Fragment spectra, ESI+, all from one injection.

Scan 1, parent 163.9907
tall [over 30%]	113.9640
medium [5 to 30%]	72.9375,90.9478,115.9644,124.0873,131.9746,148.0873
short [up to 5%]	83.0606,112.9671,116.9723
Likely inorganic or metal-containing ion. Estimated probability 0.80. Eluted at 8.3 min.

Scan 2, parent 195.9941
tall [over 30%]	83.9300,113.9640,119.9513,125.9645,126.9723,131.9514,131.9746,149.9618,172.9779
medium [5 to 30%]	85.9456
Likely inorganic or metal-containing ion. Estimated probability 0.80. Eluted at 8.3 min.

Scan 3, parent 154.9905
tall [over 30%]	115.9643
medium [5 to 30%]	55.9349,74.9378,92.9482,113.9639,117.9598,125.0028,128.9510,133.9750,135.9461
Likely inorganic or metal-containing ion. Estimated probability 0.80. Eluted at 8.3 min.
